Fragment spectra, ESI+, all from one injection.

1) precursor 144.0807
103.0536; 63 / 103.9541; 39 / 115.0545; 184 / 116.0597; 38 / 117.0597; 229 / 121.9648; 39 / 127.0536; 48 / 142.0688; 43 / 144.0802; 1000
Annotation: Ion formula C10H10N+; adduct and structure open. This scan alone may not settle the call. It comes off at 89 s.

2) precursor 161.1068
103.0526; 28 / 115.0542; 115 "C9H7+ (loss of CH6N2)" / 116.0567; 49 / 117.0642; 56 / 118.0581; 29 / 128.0473; 51 / 143.0720; 203 "C10H9N+•" / 144.0812; 1000 "C10H10N+ (loss of NH3)" / 145.0834; 120 / 155.0631; 52
Annotation: [M+H]+ of C10H12N2, probably Tryptamine, NCCc1c[nH]c2ccccc12. Class: Indoles and derivatives. Estimated probability 0.83. It comes off at 91 s.
Candidates for C10H12N2 [M+H]+, with the chance of each: Tryptamine, NCCc1c[nH]c2ccccc12 (0.83); not listed (0.17)

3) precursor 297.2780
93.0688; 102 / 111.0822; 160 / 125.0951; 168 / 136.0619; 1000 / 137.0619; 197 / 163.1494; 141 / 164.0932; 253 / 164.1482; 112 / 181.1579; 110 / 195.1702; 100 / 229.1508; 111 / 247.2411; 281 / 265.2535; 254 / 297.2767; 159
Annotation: Best ion formula, uncertain: C19H37O2+. Much of the strong signal is not assigned to this ion. It comes off at 103 s.

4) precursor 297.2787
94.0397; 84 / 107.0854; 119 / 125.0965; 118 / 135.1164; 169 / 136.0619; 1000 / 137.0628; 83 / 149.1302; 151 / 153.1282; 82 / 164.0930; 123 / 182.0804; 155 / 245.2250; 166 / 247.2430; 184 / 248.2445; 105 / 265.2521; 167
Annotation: Ion formula C19H37O2+; adduct and structure open. Much of the strong signal is not assigned to this ion. It comes off at 105 s.

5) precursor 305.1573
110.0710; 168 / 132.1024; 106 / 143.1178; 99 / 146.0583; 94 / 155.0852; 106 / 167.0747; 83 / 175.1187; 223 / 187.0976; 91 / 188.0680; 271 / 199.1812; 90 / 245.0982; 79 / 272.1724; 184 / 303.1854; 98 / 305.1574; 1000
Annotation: By mass alone: 155.0852 C12H11+, 132.1024 C6H14NO2+, 110.0710 C5H8N3+. Possible markers: 110.0710 (histidine immonium). It comes off at 174 s.

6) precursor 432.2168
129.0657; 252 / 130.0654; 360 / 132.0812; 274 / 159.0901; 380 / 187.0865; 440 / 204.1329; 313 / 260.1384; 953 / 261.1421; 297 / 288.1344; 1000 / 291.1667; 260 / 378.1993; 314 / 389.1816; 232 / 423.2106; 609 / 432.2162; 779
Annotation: By mass alone: 132.0812 C9H10N+, 130.0654 C9H8N+, 129.0657 C5H9N2O2+. Possible markers: 130.0654 (indole methylene). It comes off at 179 s.

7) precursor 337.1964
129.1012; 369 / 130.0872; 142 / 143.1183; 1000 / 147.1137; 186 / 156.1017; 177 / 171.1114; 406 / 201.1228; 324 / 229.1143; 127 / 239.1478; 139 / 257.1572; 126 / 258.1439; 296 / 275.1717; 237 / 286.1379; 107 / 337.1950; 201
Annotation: By mass alone: 143.1183 C7H15N2O+, 130.0872 C6H12NO2+. It comes off at 179 s.

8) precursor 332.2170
120.0810; 114 "C8H10N+" / 128.1084; 95 / 155.1188; 78 "C8H15N2O+" / 157.1328; 86 "C8H17N2O+" / 173.1273; 1000 "C8H17N2O2+" / 174.1316; 117 / 188.0702; 83 / 201.1222; 682 "C9H17N2O3+" / 202.1252; 101 / 205.1006; 142 / 209.1212; 79 / 215.1354; 196 / 231.1680; 120 / 281.2449; 83
Annotation: Best ion formula, uncertain: C15H30N3O5+. Estimated probability 0.54. It comes off at 181 s.
Candidates for C15H29N3O5 [M+H]+, with the chance of each: Ser-Ile-Ile, CCC(C)C(NC(=O)C(NC(=O)C(N)CO)C(C)CC)C(=O)O (0.16); Thr-Val-Leu, CC(C)CC(NC(=O)C(NC(=O)C(N)C(C)O)C(C)C)C(=O)O (0.10); Ser-Leu-Leu, CC(C)CC(NC(=O)C(CC(C)C)NC(=O)C(N)CO)C(=O)O (0.09); Ser-Ile-Leu, CCC(C)C(NC(=O)C(N)CO)C(=O)NC(CC(C)C)C(=O)O (0.04); Ser-Leu-Ile, CCC(C)C(NC(=O)C(CC(C)C)NC(=O)C(N)CO)C(=O)O (0.04); not listed (0.57)

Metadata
Sample origin: Homo sapiens
MS platform: maXis
Study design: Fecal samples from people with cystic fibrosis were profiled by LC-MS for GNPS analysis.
Clinical group: cystic fibrosis
Material: feces
Data set: CF Fecal study
Keywords: cystic fibrosis, fecal
